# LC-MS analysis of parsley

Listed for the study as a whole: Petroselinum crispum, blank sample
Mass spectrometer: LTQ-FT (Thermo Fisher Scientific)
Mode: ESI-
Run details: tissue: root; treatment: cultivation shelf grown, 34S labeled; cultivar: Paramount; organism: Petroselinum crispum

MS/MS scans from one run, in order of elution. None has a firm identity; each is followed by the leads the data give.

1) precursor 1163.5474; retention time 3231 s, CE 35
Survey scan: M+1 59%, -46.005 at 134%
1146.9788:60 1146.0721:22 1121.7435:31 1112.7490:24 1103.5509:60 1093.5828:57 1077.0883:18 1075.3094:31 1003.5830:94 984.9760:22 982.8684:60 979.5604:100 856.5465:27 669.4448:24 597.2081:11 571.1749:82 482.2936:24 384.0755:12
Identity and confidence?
Best ion formula, uncertain: C55H87O26-. Another ion of the same compound would help confirm this. Much of the strong signal is not assigned to this ion.

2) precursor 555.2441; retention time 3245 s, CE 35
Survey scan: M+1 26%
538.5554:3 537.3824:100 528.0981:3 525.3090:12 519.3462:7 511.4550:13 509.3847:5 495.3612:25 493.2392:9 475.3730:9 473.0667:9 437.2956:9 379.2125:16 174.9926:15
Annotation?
Best ion formula, uncertain: C27H39O12-. Much of the strong signal is not assigned to this ion.

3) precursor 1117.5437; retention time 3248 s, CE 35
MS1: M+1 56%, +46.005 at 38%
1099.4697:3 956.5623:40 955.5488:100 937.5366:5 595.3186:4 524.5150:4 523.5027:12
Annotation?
Best ion formula, uncertain: C54H85O24-. A better scan would help confirm this.

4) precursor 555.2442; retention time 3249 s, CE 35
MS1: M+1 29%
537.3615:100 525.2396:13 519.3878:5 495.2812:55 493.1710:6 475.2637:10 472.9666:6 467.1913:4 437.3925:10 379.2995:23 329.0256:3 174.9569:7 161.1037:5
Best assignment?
Best ion formula, uncertain: C27H39O12-. Much of the strong signal is not assigned to this ion.

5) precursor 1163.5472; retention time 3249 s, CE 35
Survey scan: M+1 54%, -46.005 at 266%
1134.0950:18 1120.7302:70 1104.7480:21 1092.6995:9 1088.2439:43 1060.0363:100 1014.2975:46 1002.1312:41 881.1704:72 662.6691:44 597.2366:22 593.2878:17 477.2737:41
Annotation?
Best ion formula, uncertain: C55H87O26-. Another ion of the same compound would help confirm this. Much of the strong signal is not assigned to this ion.

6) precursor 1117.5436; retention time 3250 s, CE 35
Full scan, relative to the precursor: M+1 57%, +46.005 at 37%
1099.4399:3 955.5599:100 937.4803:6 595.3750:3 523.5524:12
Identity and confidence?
Best ion formula, uncertain: C54H85O24-. (p = 0.55).
Fragment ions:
- 937.4803 = C48H73O18-
- 955.5599 = C50H83O17-

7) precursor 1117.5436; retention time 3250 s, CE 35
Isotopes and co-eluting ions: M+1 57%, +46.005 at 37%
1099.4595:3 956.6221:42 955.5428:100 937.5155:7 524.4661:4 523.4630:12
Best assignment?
Best ion formula, uncertain: C54H85O24-. (p = 0.53).
Possible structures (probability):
- CC1OC(OC2C(OC(=O)C34CCC(C)(C)CC3C3=CCC5C6(C)CCC(OC7OC(C(=O)O)C(O)C(O)C7O)C(C)(C)C6CCC5(C)C3(C)CC4O)OCC(O)C2O)C(O)C(O)C1OC1OCC(O)C(O)C1O as [M+CH3COO]- 0.10
- Molluscicidal agent-1, CC1OC(OC2C(O)C(C(=O)O)OC(OC3CCC4(C)C(CCC5(C)C4CC=C4C6CC(C)(C)CCC6(C(=O)OC6OC(CO)C(O)C(O)C6O)CCC45C)C3(C)C)C2OC2OCC(O)C(O)C2O)C(O)C(O)C1O as [M+HCOO]- 0.04
- CC1(C)CCC2(C(=O)OC3OC(CO)C(O)C(O)C3O)CCC3(C)C(=CCC4C5(C)CCC(OC6OC(C(=O)O)C(OC7OC(CO)C(O)C7O)C(OC7OC(CO)C(O)C7O)C6O)C(C)(C)C5CCC43C)C2C1 as [M+CH3COO]- 0.03
- CC1OC(OC2C(OC3C(O)C(C(=O)O)OC(OC4CCC5(C)C(CCC6(C)C5CC=C5C7CC(C)(C)CCC7(C(=O)O)CCC56C)C4(C)CO)C3OC3OC(CO)C(O)C(O)C3O)OC(CO)C(O)C2O)C(O)C(O)C1O as [M-H]- 0.03
- other 0.80
Fragment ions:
- 937.5155 = C49H77O17-

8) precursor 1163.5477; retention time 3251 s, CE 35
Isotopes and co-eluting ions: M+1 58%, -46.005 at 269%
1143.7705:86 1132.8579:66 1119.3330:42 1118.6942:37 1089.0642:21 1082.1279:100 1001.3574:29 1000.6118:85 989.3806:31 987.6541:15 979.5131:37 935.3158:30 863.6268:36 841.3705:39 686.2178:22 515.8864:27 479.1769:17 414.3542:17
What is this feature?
Best ion formula, uncertain: C55H87O26-. Another ion of the same compound would help confirm this. Much of the strong signal is not assigned to this ion.

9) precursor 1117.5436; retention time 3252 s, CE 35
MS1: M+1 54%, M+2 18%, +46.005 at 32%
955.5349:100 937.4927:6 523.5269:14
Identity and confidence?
Best ion formula, uncertain: C54H85O24-. A better scan would help confirm this.

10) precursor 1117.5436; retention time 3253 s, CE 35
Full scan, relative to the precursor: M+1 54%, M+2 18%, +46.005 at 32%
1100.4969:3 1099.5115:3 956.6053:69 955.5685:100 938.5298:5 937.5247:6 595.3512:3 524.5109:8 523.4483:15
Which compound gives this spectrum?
Best ion formula, uncertain: C54H85O24-. A better scan would help confirm this.

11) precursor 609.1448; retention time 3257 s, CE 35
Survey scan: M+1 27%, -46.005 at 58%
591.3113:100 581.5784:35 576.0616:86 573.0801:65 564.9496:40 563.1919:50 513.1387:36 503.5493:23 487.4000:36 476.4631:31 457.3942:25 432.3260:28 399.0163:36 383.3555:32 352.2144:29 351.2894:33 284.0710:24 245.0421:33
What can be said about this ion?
Best ion formula, uncertain: C27H29O16-. A better scan would help confirm this. Much of the strong signal is not assigned to this ion.

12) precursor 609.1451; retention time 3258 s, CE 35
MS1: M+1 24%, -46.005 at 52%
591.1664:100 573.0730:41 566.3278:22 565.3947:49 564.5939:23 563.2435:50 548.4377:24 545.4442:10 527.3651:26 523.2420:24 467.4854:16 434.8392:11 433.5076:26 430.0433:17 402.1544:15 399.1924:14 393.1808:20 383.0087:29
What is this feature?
Best ion formula, uncertain: C27H29O16-. Much of the strong signal is not assigned to this ion.

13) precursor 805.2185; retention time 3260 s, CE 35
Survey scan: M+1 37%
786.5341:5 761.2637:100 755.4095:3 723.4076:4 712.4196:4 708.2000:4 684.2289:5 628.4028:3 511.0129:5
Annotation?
Best ion formula, uncertain: C37H41O20-. A better scan would help confirm this. Much of the strong signal is not assigned to this ion.

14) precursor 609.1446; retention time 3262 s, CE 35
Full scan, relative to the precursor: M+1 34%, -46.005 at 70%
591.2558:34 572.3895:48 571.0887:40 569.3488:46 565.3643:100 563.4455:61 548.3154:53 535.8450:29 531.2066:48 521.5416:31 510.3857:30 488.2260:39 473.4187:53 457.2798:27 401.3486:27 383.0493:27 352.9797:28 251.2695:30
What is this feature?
Best ion formula, uncertain: C27H29O16-. Much of the strong signal is not assigned to this ion.

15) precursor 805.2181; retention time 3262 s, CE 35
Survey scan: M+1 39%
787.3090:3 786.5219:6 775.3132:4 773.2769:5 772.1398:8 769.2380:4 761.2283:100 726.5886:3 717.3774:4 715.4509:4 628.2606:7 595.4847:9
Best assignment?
Best ion formula, uncertain: C37H41O20-. (p = 0.59).
Fragment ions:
- 761.2283 = C36H41O18- loss of CO2

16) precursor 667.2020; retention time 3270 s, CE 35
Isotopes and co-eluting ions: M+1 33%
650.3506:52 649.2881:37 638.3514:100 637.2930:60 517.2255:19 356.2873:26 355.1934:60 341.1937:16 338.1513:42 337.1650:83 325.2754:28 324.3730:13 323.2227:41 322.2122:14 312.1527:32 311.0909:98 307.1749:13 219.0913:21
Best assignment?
Best ion formula, uncertain: C34H35O14-.

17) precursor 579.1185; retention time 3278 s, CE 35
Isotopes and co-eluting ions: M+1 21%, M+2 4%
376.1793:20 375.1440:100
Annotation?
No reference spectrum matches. Tentative formulas, best first: C26H29O11P2- (86% of fragment height).

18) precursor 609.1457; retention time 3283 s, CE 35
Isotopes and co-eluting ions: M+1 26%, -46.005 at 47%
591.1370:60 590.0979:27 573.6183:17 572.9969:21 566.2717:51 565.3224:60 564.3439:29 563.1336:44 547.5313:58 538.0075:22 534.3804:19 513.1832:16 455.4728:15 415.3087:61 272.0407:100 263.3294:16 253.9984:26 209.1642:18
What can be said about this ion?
Ion formula C27H29O16-; adduct and structure open. Much of the strong signal is not assigned to this ion.

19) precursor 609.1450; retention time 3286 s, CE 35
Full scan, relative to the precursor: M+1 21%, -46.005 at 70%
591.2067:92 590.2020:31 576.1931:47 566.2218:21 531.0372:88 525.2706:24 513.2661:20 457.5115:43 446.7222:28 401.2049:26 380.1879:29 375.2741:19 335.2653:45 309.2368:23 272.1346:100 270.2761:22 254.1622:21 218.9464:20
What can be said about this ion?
Ion formula C27H29O16-; adduct and structure open. A better scan would help confirm this. Much of the strong signal is not assigned to this ion.

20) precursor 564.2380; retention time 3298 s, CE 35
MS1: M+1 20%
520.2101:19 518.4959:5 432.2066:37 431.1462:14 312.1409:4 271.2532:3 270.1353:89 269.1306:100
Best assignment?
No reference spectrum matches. Tentative formulas, best first: C27H38N3O8S- (70% of fragment height).

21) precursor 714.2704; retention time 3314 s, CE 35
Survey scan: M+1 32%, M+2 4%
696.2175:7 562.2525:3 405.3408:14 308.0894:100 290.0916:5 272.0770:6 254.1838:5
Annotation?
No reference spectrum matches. No confident formula.

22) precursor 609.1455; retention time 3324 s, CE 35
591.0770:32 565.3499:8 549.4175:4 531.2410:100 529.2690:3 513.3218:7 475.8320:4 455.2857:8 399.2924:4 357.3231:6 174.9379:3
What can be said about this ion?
Best ion formula, uncertain: C27H29O16-. Much of the strong signal is not assigned to this ion. The spectrum may be mixed.

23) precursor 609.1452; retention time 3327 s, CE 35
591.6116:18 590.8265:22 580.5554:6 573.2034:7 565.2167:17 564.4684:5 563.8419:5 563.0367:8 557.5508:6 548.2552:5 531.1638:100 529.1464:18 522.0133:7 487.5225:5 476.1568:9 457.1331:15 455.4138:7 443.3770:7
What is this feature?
Best ion formula, uncertain: C27H29O16-. A better scan would help confirm this. Much of the strong signal is not assigned to this ion. The spectrum may be mixed.

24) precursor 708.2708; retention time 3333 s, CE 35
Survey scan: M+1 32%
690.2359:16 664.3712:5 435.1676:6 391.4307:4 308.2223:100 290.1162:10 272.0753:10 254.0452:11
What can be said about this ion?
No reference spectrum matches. Tentative formulas, best first: C30H46NO18- (63% of fragment height); C34H46NO13S- (69% of fragment height). If right, neutral C30H47NO18, [M-H]-. If C30H46NO18-: peaks explained: 435.1676 C22H27O9-, 308.2223 C18H30NO3-, 254.0452 C14H8NO4-.

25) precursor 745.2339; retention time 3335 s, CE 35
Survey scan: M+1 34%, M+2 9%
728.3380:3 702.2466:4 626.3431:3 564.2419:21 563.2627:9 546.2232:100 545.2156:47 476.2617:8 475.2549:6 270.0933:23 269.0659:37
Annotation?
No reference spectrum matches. Tentative formulas, best first: C30H42N4O16P- (86% of fragment height).
